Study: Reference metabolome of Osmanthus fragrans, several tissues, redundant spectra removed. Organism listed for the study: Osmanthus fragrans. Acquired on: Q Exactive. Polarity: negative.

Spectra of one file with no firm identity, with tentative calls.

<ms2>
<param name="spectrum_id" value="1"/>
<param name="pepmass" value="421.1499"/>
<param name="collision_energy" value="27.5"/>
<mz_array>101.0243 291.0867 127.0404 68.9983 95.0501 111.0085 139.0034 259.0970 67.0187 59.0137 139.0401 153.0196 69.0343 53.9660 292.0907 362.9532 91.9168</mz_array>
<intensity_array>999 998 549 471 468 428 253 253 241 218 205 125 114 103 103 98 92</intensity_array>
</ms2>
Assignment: Precursor loses C6H10O5 to 259.0970. Peaks explained: 127.0404 C6H7O3-, 111.0085 C5H3O3-, 101.0243 C4H5O3-, 95.0501 C6H7O-, 68.9983 C3HO2-, 67.0187 C4H3O-. Best ion formula, uncertain: C21H25O9-.

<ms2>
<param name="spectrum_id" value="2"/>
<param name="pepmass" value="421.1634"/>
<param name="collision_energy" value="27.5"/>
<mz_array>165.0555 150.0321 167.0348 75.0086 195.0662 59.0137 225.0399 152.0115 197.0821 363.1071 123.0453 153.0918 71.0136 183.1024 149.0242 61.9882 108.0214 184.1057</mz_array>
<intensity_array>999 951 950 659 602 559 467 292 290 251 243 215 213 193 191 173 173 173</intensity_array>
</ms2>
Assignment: Low-mass fragments fit 123.0453 C7H7O2-, 75.0086 C2H3O3-, 71.0136 C3H3O2-, 59.0137 C2H3O2-.

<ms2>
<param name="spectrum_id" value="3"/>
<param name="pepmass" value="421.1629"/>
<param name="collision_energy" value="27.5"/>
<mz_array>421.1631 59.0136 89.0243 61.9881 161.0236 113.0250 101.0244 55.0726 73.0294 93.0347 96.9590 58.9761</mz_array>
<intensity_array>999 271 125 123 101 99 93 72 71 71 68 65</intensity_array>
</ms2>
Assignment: Low-mass fragments fit 113.0250 C5H5O3-, 101.0244 C4H5O3-, 89.0243 C3H5O3-, 73.0294 C3H5O2-, 59.0136 C2H3O2-. Commonly read as 113.0250 (hexuronic acid or hexose fragment), 89.0243 (lactate), though other structures fit.

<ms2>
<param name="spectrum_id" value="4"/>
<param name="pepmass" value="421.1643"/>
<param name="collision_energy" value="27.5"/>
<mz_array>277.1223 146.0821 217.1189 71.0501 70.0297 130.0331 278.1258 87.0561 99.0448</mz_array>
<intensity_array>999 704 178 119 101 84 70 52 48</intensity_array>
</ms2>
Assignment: Peaks explained: 146.0821 C6H12NO3-, 130.0331 C5H8NOS-, 99.0448 C5H7O2-, 87.0561 C3H7N2O-, 71.0501 C4H7O-, 70.0297 C3H4NO-. Ion C17H29N2O8S-, likely [M-H]- of C17H30N2O8S; structure open.

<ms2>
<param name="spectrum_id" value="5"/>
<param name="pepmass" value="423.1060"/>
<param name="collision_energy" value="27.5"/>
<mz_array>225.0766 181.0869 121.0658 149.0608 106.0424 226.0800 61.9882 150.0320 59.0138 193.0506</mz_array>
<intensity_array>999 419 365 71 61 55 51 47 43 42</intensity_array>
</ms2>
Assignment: Fragment formulas: 225.0766 C11H13O5-, 193.0506 C10H9O4-, 181.0869 C10H13O3-, 149.0608 C9H9O2-, 121.0658 C8H9O-, 59.0138 C2H3O2-. Best ion formula, uncertain: C17H24ClO10-.

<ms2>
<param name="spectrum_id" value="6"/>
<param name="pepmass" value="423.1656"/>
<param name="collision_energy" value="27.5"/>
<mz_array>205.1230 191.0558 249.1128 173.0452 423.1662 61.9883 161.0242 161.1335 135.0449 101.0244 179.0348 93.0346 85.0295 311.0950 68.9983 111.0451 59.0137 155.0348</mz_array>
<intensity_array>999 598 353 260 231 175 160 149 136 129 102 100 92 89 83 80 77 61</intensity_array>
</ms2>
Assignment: Low-mass fragments fit 161.1335 C12H17-, 111.0451 C6H7O2-, 101.0244 C4H5O3-, 93.0346 C6H5O-, 85.0295 C4H5O2-.

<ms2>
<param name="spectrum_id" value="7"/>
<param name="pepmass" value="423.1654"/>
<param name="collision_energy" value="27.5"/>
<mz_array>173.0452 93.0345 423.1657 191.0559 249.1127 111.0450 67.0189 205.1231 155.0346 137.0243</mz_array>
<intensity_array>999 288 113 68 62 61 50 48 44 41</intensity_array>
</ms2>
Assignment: Low-mass fragments fit 111.0450 C6H7O2-, 93.0345 C6H5O-. Commonly read as 93.0345 (phenolate), though other structures fit.

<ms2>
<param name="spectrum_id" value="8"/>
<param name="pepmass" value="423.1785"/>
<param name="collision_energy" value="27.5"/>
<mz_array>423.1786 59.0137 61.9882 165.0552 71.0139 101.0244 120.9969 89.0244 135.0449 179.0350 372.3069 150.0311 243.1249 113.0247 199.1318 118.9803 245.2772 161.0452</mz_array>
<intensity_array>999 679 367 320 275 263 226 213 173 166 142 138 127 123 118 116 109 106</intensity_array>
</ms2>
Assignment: Low-mass fragments fit 150.0311 C6H4N3O2-, 101.0244 C4H5O3-, 89.0244 C3H5O3-, 71.0139 C3H3O2-, 59.0137 C2H3O2-. Commonly read as 89.0244 (lactate), though other structures fit.
